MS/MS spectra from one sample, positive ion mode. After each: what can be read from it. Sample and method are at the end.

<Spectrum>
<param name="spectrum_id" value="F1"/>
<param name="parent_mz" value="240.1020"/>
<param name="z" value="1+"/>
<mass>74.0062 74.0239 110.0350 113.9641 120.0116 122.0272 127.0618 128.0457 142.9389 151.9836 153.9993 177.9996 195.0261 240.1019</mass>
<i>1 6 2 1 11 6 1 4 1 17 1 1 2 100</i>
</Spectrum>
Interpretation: Small ions: 74.0239 C2H4NO2+. Elutes at 29 s.

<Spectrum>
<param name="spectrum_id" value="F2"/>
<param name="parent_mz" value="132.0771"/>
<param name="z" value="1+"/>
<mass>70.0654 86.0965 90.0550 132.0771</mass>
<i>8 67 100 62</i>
<assignment>"" "" "C3H8NO2+ (loss of CH2N2)" "C4H10N3O2+ (precursor)"</assignment>
</Spectrum>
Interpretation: Likely Creatine, CN(CC(=O)O)C(=N)N (C4H9N3O2, [M+H]+). Likely class: Carboxylic acids and derivatives. Confidence 0.89. Elutes at 18 s.
Ranked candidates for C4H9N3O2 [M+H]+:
  Creatine, CN(CC(=O)O)C(=N)N, p=89%
  none of these, p=11%

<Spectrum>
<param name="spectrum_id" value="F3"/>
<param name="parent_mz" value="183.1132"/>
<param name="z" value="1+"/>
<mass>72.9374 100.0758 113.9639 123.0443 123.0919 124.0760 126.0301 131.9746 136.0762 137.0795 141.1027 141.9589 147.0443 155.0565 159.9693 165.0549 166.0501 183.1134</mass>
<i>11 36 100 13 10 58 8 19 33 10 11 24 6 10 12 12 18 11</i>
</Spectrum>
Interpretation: Ion formula C9H15N2O2+; adduct and structure open. This scan alone may not settle the call. Elutes at 27 s.

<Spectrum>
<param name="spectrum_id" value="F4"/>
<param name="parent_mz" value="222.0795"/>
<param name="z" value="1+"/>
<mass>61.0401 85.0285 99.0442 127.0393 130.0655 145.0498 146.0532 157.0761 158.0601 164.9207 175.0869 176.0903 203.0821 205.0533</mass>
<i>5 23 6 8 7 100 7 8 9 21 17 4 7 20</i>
<assignment>"" "C4H5O2+" "C5H7O2+" "C6H7O3+ (loss of C2H9NOS)" "" "C6H9O4+ (loss of C2H7NS)" "" "" "" "" "" "" "" "C8H13O4S+ (loss of NH3)"</assignment>
</Spectrum>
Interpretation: Tentative composition C8H16NO4S+. This spectrum alone may not be enough to confirm it. Confidence 0.82. Elutes at 25 s.

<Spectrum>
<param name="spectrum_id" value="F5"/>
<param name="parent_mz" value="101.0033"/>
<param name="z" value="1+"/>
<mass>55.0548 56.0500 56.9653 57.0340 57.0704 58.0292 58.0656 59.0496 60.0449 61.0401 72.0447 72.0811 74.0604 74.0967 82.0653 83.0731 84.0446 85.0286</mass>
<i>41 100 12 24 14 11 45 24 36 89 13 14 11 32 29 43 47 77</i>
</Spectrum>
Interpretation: Not annotated. Elutes at 21 s.

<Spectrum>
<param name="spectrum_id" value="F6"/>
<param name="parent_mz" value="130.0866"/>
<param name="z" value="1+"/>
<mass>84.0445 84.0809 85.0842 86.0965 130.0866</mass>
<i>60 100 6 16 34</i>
<assignment>"C4H6NO+ (loss of C2H6O)" "C5H10N+ (loss of CH2O2)" "" "C5H12N+ (loss of CO2)" "C6H12NO2+ (precursor)"</assignment>
</Spectrum>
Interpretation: [M+H]+ of C6H11NO2; best candidate, uncertain: Pipecolic acid, O=C(O)C1CCCCN1. Likely class: Carboxylic acids and derivatives. Confidence 0.69. Elutes at 19 s.
Ranked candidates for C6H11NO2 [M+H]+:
  Pipecolic acid, O=C(O)C1CCCCN1, p=69%
  none of these, p=31%

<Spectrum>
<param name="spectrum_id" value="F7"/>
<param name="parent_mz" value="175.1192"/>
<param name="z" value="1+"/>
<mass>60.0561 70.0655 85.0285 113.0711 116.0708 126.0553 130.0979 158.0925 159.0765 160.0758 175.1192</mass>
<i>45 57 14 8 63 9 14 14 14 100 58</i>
<assignment>"" "C4H8N+" "C4H5O2+ (loss of C2H10N4)" "C5H9N2O+ (loss of CH6N2O)" "C5H10NO2+ from *CCCC(N)C(=O)O" "" "C5H12N3O+ (loss of CH3NO)" "C6H12N3O2+ (loss of NH3)" "" "" "C6H15N4O2+ (precursor)"</assignment>
</Spectrum>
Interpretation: Likely Arginine, NC(N)=NCCCC(N)C(=O)O (C6H14N4O2, [M+H]+). Likely class: Carboxylic acids and derivatives. Confidence 0.75. Elutes at 27 s.
Ranked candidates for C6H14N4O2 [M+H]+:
  Arginine, NC(N)=NCCCC(N)C(=O)O, p=75%
  none of these, p=25%

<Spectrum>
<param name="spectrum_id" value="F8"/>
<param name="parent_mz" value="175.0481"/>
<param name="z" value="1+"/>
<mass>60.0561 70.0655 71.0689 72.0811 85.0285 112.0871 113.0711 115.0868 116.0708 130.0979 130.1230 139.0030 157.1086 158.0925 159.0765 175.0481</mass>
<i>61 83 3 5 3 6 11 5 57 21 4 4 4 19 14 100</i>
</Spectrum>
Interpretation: Tentative composition C7H8N2NaO2+. This ion alone may not settle the call. Elutes at 23 s.

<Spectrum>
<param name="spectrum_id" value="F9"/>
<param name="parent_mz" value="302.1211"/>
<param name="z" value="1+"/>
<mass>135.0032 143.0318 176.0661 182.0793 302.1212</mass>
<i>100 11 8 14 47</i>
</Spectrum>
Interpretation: Ion formula C11H21NNaO7+; adduct and structure open. Much of the strong signal is not assigned to this ion. Elutes at 20 s.

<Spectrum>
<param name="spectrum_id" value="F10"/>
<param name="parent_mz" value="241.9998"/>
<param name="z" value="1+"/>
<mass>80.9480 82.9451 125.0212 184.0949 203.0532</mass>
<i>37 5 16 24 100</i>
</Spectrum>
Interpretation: Likely inorganic or metal-containing ion. This scan alone may not settle the call. Confidence 0.78. Elutes at 14 s.

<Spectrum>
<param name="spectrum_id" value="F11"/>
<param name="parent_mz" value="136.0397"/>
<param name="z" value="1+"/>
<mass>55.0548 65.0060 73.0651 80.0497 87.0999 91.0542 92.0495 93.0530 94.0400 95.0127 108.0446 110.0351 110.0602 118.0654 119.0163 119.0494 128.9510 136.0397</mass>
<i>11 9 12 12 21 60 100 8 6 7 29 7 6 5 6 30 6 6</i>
<assignment>"" "" "" "C5H6N+ (loss of C2O2)" "" "" "C6H6N+ (loss of CO2)" "" "" "C5H3O2+ (loss of C2H3N)" "C6H6NO+ (loss of CO)" "" "" "" "" "" "" "C7H6NO2+ (precursor)"</assignment>
</Spectrum>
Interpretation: Tentative composition C7H6NO2+. Confidence 0.76. Elutes at 24 s.
Ranked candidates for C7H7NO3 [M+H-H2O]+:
  5-Aminosalicylic acid, Nc1ccc(O)c(C(=O)O)c1, p=18%
  none of these, p=82%

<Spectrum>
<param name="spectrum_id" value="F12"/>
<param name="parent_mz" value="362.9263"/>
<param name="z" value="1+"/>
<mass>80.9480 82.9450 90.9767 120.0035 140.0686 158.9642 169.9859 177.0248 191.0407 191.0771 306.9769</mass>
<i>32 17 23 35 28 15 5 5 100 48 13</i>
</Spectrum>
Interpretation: Likely inorganic or metal-containing ion. Confidence 0.80. Elutes at 14 s.

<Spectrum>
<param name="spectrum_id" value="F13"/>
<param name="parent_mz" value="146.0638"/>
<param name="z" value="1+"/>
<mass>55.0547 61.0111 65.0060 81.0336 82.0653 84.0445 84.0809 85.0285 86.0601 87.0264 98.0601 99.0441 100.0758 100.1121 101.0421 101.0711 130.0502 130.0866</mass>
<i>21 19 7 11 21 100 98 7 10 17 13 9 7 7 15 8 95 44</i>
<assignment>"C4H7+ (loss of C2H5NOS)" "C2H5S+ (loss of C4H7NO)" "CH5OS+ (loss of C5H7N)" "C5H5O+ (loss of CH7NS)" "C5H8N+ (loss of CH4OS)" "C4H6NO+ (loss of C2H6S)" "C5H10N+ (loss of CH2OS)" "" "C4H8NO+ (loss of C2H4S)" "C4H7S+ (loss of C2H5NO)" "C5H8NO+ (loss of CH4S)" "" "C5H10NO+ (loss of CH2S)" "" "C5H9S+ (loss of CH3NO)" "" "" ""</assignment>
</Spectrum>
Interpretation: Tentative composition C6H12NOS+. Confidence 0.70. Elutes at 27 s.
Ranked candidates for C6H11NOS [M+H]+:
  5-methylsulfinylpentyl nitrile, C[S+]([O-])CCCCC#N, p=13%
  none of these, p=87%

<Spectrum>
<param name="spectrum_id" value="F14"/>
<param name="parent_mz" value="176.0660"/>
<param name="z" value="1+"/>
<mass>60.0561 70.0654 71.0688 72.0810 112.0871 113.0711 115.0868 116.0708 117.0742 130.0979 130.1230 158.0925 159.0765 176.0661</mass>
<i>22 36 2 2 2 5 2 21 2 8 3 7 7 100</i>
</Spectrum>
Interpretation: Small ions: 113.0711 C5H9N2O+. Elutes at 22 s.

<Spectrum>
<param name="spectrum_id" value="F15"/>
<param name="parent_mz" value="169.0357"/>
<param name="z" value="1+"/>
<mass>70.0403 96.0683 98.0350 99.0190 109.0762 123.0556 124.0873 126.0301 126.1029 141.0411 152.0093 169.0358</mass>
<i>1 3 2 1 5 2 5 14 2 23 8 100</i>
<assignment>"" "" "C3H4N3O+ (loss of C2HNO2)" "C3H3N2O2+ (loss of C2H2N2O)" "" "" "" "C4H4N3O2+ (loss of HNCO)" "" "C4H5N4O2+ (loss of CO)" "" "C5H5N4O3+ (precursor)"</assignment>
</Spectrum>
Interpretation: Likely Uric acid, O=c1[nH]c(=O)c2[nH]c(O)nc2[nH]1 (C5H4N4O3, [M+H]+). Likely class: Imidazopyrimidines. Confidence 0.87. Elutes at 20 s.
Ranked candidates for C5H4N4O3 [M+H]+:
  Uric acid, O=c1[nH]c(=O)c2[nH]c(O)nc2[nH]1, p=87%
  2,4-dihydro-1H-pyrazolo[4,3-d]pyrimidine-3,5,7-trione, O=c1[nH]c(=O)c2[nH][nH]c(=O)c2[nH]1, p=4%
  none of these, p=9%

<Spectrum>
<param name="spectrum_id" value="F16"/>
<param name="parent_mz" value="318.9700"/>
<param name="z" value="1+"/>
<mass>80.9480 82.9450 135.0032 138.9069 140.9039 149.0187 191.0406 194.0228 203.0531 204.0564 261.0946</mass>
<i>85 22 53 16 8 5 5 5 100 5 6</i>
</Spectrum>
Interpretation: Likely inorganic or metal-containing ion. This scan alone may not settle the call. Confidence 0.78. Elutes at 18 s.

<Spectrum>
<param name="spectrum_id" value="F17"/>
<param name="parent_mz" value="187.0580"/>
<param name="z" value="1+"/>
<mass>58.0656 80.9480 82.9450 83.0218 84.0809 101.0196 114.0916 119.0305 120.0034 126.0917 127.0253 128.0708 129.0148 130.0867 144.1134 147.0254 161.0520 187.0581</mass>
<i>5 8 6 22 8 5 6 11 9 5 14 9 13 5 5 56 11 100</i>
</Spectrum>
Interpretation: No confident match or formula. Elutes at 16 s.

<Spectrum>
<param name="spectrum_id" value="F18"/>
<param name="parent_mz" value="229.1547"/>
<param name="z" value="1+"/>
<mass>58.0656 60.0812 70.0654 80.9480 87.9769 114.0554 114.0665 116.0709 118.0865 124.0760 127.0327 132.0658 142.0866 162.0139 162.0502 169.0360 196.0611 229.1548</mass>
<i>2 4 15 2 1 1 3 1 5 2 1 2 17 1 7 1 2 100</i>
<assignment>"C3H8N+" "C3H10N+" "C4H8N+" "" "" "C5H8NO2+" "" "C5H10NO2+" "C5H12NO2+" "C7H10NO+" "" "C5H10NO3+ (loss of C6H11N)" "C7H12NO2+ (loss of C4H9NO)" "" "" "" "" "C11H21N2O3+ (precursor)"</assignment>
</Spectrum>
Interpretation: Tentative composition C11H21N2O3+. Confidence 0.77. Elutes at 19 s.

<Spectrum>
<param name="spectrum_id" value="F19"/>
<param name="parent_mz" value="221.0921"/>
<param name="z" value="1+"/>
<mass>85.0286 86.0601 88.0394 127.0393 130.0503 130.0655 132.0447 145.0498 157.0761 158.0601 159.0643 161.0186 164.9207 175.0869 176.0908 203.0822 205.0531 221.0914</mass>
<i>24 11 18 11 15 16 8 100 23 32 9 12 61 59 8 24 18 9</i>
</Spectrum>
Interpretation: Neutral losses: H2O to 203.0822, CH2O2 to 175.0869, CH2O2 + H2O to 157.0761. Small ions: 157.0761 C10H9N2+, 130.0655 C9H8N+, 127.0393 C6H7O3+, 88.0394 C3H6NO2+, 86.0601 C4H8NO+, 85.0286 C4H5O2+. Possible markers: 130.0655 (indole methylene). Elutes at 26 s.

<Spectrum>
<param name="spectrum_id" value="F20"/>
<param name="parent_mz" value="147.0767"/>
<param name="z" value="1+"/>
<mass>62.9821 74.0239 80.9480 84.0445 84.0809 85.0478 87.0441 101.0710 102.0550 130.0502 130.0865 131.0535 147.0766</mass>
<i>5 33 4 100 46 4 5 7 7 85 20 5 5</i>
<assignment>"" "C2H4NO2+ (loss of C3H7NO)" "" "C4H6NO+ (loss of CH5NO2)" "" "" "C4H7O2+ (loss of CH4N2O)" "C4H9N2O+ (loss of CH2O2)" "C4H8NO2+ (loss of CH3NO)" "C5H8NO3+ (loss of NH3)" "" "" "C5H11N2O3+ (precursor)"</assignment>
</Spectrum>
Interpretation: Likely Glutamine, NC(=O)CCC(N)C(=O)O (C5H10N2O3, [M+H]+). Likely class: Carboxylic acids and derivatives. Confidence 0.89. Elutes at 18 s.
Ranked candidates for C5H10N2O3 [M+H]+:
  Glutamine, NC(=O)CCC(N)C(=O)O, p=89%
  none of these, p=11%

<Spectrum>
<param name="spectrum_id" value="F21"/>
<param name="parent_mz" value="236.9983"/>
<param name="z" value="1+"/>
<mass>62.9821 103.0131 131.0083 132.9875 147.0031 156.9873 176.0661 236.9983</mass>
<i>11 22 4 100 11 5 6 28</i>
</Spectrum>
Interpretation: Likely inorganic or metal-containing ion. This scan alone may not settle the call. Confidence 0.78. Elutes at 21 s.

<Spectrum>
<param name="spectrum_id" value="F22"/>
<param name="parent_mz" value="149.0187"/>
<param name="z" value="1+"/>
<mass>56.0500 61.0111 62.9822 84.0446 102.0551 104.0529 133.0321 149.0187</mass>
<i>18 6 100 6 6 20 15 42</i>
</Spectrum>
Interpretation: No confident match or formula. Elutes at 22 s.

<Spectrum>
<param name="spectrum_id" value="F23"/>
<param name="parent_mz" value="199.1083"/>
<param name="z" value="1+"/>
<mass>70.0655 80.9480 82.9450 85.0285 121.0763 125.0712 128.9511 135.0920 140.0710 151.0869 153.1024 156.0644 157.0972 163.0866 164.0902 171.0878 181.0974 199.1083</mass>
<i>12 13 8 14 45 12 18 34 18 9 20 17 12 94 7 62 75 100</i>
<assignment>"C4H8N+" "" "" "C4H5O2+" "C7H9N2+ (loss of C2H6O3)" "C6H9N2O+ (loss of C3H6O2)" "" "C8H11N2+ (loss of CH2O2 + H2O)" "C7H10NO2+ (loss of C2H5NO)" "C8H11N2O+ (loss of CH4O2)" "C8H13N2O+ (loss of CH2O2)" "" "C7H13N2O2+ (loss of C2H2O)" "C9H11N2O+ (loss of 2 H2O)" "" "" "C9H13N2O2+ (loss of H2O)" "C9H15N2O3+ (precursor)"</assignment>
</Spectrum>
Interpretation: C9H15N2O3+; most likely C9H14N2O3 as [M+H]+. No structure assigned. Confidence 0.86. Elutes at 28 s.
Ranked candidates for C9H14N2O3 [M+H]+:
  2-Methyl-3-(2',3',4'-trihydroxybutyl)pyrazine, Cc1nccnc1CC(O)C(O)CO, p=25%
  4-(6-methylpyrazin-2-yl)butane-1,2,3-triol, Cc1cncc(CC(O)C(O)CO)n1, p=17%
  none of these, p=58%

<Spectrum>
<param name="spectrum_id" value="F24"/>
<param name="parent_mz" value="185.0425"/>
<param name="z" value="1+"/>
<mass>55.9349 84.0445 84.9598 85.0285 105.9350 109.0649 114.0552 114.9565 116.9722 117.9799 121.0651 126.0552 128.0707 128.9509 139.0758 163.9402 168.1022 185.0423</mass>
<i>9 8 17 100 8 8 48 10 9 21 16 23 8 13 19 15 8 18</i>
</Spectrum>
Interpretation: Tentative composition C6H10NaO5+. This spectrum alone may not be enough to confirm it. Much of the strong signal is not assigned to this ion. Elutes at 28 s.

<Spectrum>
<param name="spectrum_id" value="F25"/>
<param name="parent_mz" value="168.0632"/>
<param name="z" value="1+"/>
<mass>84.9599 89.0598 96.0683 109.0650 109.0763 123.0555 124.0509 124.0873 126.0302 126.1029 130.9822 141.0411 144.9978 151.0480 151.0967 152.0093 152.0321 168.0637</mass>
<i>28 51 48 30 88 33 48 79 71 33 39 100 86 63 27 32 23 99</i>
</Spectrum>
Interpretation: Ion formula C6H11NNaO3+; adduct and structure open. This ion alone may not settle the call. Elutes at 24 s.

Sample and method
Source: Homo sapiens
MS platform: Q Exactive
Study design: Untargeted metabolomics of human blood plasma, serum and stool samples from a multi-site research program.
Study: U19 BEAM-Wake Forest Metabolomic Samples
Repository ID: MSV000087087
